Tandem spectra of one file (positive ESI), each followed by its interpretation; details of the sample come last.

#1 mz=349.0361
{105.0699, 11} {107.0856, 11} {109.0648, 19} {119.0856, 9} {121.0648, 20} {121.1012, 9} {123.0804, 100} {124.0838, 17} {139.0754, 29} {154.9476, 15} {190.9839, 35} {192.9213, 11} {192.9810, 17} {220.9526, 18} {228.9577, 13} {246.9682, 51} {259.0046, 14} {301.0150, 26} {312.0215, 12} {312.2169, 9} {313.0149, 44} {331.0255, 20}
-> Ranked ion formulas (unconfirmed): C14H14NaO7S+ (score 0.13, explains 78%). Losses from the precursor: H2O to 331.0255, 2 H2O to 313.0149. Fragments with one fitting formula: 121.1012 C9H13+, 121.0648 C8H9O+, 119.0856 C9H11+, 109.0648 C7H9O+, 107.0856 C8H11+, 105.0699 C8H9+. Eluted at 3.5 min.

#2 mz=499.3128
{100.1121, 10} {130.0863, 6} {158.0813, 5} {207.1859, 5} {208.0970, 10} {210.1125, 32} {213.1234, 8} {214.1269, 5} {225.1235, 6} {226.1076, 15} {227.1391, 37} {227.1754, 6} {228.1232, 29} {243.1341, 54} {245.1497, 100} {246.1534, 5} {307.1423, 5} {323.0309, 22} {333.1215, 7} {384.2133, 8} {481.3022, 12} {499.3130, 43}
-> Ion formula probably C24H43N4O7+. (p = 0.58). Eluted at 3.5 min.
Assigned peaks: m/z 499.3130 precursor | m/z 481.3022 C24H41N4O6+ (H2O lost) | m/z 384.2133 C18H30N3O6+ | m/z 245.1497 C11H21N2O4+ | m/z 243.1341 C11H19N2O4+ | m/z 228.1232 C11H18NO4+ | m/z 227.1754 C12H23N2O2+ | m/z 227.1391 C11H19N2O3+ | m/z 226.1076 C11H16NO4+ | m/z 225.1235 C11H17N2O3+ | m/z 213.1234 C10H17N2O3+ | m/z 210.1125 C11H16NO3+ | m/z 208.0970 C11H14NO3+ | m/z 207.1859 C13H23N2+ | m/z 158.0813 C7H12NO3+ | m/z 130.0863 C6H12NO2+ | m/z 100.1121 C6H14N+

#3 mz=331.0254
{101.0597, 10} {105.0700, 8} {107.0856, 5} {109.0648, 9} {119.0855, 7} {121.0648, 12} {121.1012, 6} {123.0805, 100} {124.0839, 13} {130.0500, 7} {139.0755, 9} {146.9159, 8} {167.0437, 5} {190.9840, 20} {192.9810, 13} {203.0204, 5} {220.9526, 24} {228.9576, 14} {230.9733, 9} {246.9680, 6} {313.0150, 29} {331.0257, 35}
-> Losses from the precursor: H2O to 313.0150. Fragments with one fitting formula: 130.0500 C5H8NO3+, 123.0805 C8H11O+, 121.1012 C9H13+, 121.0648 C8H9O+, 119.0855 C9H11+, 109.0648 C7H9O+, 107.0856 C8H11+, 105.0700 C8H9+, 101.0597 C5H9O2+. Eluted at 3.5 min.

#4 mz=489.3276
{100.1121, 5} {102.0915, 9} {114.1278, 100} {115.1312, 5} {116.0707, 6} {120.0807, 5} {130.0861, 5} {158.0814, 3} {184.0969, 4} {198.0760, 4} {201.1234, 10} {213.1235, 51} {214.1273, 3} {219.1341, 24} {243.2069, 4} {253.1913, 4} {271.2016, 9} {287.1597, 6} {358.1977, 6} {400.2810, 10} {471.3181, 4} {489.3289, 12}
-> Ion formula probably C23H45N4O7+. (p = 0.55). Eluted at 3.5 min.
Assigned peaks: m/z 489.3289 precursor | m/z 471.3181 C23H43N4O6+ (H2O lost) | m/z 400.2810 C20H38N3O5+ (C3H7NO2 lost) | m/z 358.1977 C16H28N3O6+ | m/z 287.1597 C13H23N2O5+ | m/z 271.2016 C14H27N2O3+ | m/z 243.2069 C13H27N2O2+ | m/z 219.1341 C9H19N2O4+ | m/z 213.1235 C10H17N2O3+ | m/z 201.1234 C9H17N2O3+ | m/z 184.0969 C9H14NO3+ | m/z 130.0861 C6H12NO2+ | m/z 120.0807 C8H10N+ | m/z 116.0707 C5H10NO2+ | m/z 114.1278 C7H16N+ | m/z 102.0915 C5H12NO+ | m/z 100.1121 C6H14N+

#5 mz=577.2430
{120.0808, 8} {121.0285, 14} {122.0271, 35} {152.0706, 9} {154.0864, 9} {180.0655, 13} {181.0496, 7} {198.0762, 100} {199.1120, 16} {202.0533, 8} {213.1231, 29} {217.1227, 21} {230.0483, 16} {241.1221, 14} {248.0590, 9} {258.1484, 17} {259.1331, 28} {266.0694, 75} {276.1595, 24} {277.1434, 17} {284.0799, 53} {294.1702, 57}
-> Fragments with one fitting formula: 154.0864 C8H12NO2+, 152.0706 C8H10NO2+, 120.0808 C8H10N+. Eluted at 3.5 min.

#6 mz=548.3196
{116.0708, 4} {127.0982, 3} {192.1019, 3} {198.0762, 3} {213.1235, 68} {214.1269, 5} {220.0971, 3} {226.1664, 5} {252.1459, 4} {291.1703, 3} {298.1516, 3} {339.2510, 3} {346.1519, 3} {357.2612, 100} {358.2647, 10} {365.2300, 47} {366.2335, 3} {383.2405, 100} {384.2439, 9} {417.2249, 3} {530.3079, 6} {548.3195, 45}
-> Ion formula probably C26H42N7O6+. (p = 0.57). Eluted at 3.5 min.
Assigned peaks: m/z 548.3195 precursor | m/z 530.3079 C26H40N7O5+ (H2O lost) | m/z 383.2405 C17H31N6O4+ | m/z 365.2300 C17H29N6O3+ | m/z 357.2612 C16H33N6O3+ | m/z 226.1664 C10H20N5O+ | m/z 213.1235 C10H17N2O3+

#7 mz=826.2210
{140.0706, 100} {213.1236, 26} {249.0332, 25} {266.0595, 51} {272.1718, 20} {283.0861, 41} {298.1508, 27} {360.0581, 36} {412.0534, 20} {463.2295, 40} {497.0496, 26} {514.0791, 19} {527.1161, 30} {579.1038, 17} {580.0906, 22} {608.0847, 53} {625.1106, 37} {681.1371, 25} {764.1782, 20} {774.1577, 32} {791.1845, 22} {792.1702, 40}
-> Losses from the precursor: H2O + NH3 to 791.1845. Fragments with one fitting formula: 140.0706 C7H10NO2+. Eluted at 3.5 min.

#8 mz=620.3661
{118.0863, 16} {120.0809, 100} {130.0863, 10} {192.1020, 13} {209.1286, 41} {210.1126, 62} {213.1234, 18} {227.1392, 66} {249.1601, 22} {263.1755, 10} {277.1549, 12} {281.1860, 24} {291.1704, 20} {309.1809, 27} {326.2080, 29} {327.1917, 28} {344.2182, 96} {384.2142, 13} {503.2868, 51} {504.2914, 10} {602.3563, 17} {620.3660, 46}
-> Ion formula probably C31H50N5O8+. (p = 0.57). Eluted at 3.6 min.
Assigned peaks: m/z 620.3660 precursor | m/z 602.3563 C31H48N5O7+ (H2O lost) | m/z 503.2868 C26H39N4O6+ | m/z 344.2182 C16H30N3O5+ | m/z 327.1917 C16H27N2O5+ | m/z 326.2080 C16H28N3O4+ | m/z 309.1809 C16H25N2O4+ | m/z 291.1704 C16H23N2O3+ | m/z 281.1860 C15H25N2O3+ | m/z 277.1549 C15H21N2O3+ | m/z 263.1755 C15H23N2O2+ | m/z 249.1601 C14H21N2O2+ | m/z 227.1392 C11H19N2O3+ | m/z 213.1234 C10H17N2O3+ | m/z 210.1126 C11H16NO3+ | m/z 209.1286 C11H17N2O2+ | m/z 192.1020 C11H14NO2+ | m/z 130.0863 C6H12NO2+ | m/z 120.0809 C8H10N+ | m/z 118.0863 C5H12NO2+

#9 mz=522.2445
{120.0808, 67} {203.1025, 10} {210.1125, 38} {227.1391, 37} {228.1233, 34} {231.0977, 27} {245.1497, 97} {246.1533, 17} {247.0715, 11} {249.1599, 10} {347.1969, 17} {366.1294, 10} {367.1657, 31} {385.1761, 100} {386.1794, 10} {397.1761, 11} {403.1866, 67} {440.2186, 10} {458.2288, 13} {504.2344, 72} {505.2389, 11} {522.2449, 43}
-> Losses from the precursor: H2O to 504.2344, CH2O2 + H2O to 458.2288. Fragments with one fitting formula: 120.0808 C8H10N+. Eluted at 3.6 min.

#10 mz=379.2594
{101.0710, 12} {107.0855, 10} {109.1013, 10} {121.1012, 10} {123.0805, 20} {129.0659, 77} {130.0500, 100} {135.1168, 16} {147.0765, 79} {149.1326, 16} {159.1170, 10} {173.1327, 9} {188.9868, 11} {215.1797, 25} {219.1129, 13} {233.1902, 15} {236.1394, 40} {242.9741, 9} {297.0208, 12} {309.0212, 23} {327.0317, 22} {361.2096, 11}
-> C21H35N2O4+; most likely C21H34N2O4 as [M+H]+. No structure assigned. Likely class: Carboxylic acids and derivatives. (p = 0.74). Eluted at 3.6 min.
Assigned peaks: m/z 236.1394 C14H20O3+• | m/z 233.1902 C16H25O+ | m/z 219.1129 C12H15N2O2+ | m/z 215.1797 C16H23+ | m/z 173.1327 C13H17+ | m/z 159.1170 C12H15+ | m/z 149.1326 C11H17+ | m/z 147.0765 C5H11N2O3+ | m/z 135.1168 C10H15+ | m/z 130.0500 C5H8NO3+ | m/z 129.0659 C5H9N2O2+ | m/z 123.0805 C8H11O+ | m/z 121.1012 C9H13+ | m/z 109.1013 C8H13+ | m/z 107.0855 C8H11+ | m/z 101.0710 C4H9N2O+

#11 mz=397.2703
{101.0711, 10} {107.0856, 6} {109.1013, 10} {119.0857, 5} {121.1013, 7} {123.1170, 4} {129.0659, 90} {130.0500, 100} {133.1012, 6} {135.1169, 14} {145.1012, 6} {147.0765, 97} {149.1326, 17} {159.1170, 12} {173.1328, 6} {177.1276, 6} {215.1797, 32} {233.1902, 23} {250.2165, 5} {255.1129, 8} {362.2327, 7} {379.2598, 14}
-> C21H37N2O5+; most likely C21H36N2O5 as [M+H]+. No structure assigned. (p = 0.83). Eluted at 3.6 min.
Assigned peaks: m/z 379.2598 C21H35N2O4+ (H2O lost) | m/z 362.2327 C21H32NO4+ (H2O + NH3 lost) | m/z 250.2165 C16H28NO+ | m/z 233.1902 C16H25O+ | m/z 215.1797 C16H23+ | m/z 177.1276 C12H17O+ | m/z 173.1328 C13H17+ | m/z 159.1170 C12H15+ | m/z 149.1326 C11H17+ | m/z 147.0765 C5H11N2O3+ | m/z 145.1012 C11H13+ | m/z 135.1169 C10H15+ | m/z 133.1012 C10H13+ | m/z 130.0500 C5H8NO3+ | m/z 129.0659 C5H9N2O2+ | m/z 123.1170 C9H15+ | m/z 121.1013 C9H13+ | m/z 119.0857 C9H11+ | m/z 109.1013 C8H13+ | m/z 107.0856 C8H11+ | m/z 101.0711 C4H9N2O+

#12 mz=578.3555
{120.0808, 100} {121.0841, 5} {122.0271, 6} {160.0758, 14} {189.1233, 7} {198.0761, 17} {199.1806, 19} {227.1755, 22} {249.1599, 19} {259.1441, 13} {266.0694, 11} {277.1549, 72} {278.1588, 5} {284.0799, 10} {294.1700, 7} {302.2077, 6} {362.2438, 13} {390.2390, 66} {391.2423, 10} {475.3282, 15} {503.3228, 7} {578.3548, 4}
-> C29H48N5O7+; most likely C29H47N5O7 as [M+H]+. No structure assigned. (p = 0.78). Eluted at 3.6 min.
Assigned peaks: m/z 578.3548 precursor | m/z 503.3228 C27H43N4O5+ (C2H5NO2 lost) | m/z 475.3282 C26H43N4O4+ | m/z 390.2390 C21H32N3O4+ | m/z 362.2438 C20H32N3O3+ | m/z 302.2077 C14H28N3O4+ | m/z 277.1549 C15H21N2O3+ | m/z 266.0694 C15H10N2O3+• | m/z 259.1441 C15H19N2O2+ | m/z 249.1599 C14H21N2O2+ | m/z 227.1755 C12H23N2O2+ | m/z 199.1806 C11H23N2O+ | m/z 198.0761 C9H12NO4+ | m/z 189.1233 C8H17N2O3+ | m/z 160.0758 C10H10NO+ | m/z 120.0808 C8H10N+

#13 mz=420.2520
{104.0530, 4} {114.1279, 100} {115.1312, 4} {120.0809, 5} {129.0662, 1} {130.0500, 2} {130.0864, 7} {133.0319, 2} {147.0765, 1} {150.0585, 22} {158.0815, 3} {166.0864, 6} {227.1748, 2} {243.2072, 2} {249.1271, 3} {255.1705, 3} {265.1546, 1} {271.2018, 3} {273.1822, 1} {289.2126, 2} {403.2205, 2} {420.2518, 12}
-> Fragments with one fitting formula: 130.0864 C6H12NO2+, 114.1279 C7H16N+. Eluted at 3.6 min.

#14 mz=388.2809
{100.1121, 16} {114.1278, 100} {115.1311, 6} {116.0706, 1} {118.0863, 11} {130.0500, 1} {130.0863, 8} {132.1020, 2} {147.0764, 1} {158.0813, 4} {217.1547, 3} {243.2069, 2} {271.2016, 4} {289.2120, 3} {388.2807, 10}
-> C19H38N3O5+; most likely C19H37N3O5 as [M+H]+. No structure assigned. Likely class: Peptidomimetics. (p = 0.84). Eluted at 3.7 min.
Assigned peaks: m/z 388.2807 precursor | m/z 271.2016 C14H27N2O3+ | m/z 130.0863 C6H12NO2+ | m/z 118.0863 C5H12NO2+ | m/z 114.1278 C7H16N+ | m/z 100.1121 C6H14N+

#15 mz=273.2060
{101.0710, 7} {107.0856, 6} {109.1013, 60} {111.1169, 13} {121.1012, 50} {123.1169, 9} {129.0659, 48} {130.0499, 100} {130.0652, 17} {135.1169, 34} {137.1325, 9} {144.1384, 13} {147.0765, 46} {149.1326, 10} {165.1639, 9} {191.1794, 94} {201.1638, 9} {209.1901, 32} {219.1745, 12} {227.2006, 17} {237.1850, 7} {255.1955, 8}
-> C15H29O4+; most likely C15H28O4 as [M+H]+. No structure assigned. (p = 0.77). Eluted at 3.7 min.
Assigned peaks: m/z 255.1955 C15H27O3+ (H2O lost) | m/z 237.1850 C15H25O2+ (2 H2O lost) | m/z 227.2006 C14H27O2+ (CH2O2 lost) | m/z 219.1745 C15H23O+ (3 H2O lost) | m/z 209.1901 C14H25O+ (CH2O2 + H2O lost) | m/z 201.1638 C15H21+ (H8O4 lost) | m/z 191.1794 C14H23+ (CH6O4 lost) | m/z 165.1639 C12H21+ | m/z 149.1326 C11H17+ | m/z 137.1325 C10H17+ | m/z 135.1169 C10H15+ | m/z 123.1169 C9H15+ | m/z 121.1012 C9H13+ | m/z 111.1169 C8H15+ | m/z 109.1013 C8H13+ | m/z 107.0856 C8H11+

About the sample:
Organism: Streptomyces sp.
Instrument: Q Exactive
Time: 14 days
Medium: ISP-2 agar
Material: culture extract
Extract: methanol
Method: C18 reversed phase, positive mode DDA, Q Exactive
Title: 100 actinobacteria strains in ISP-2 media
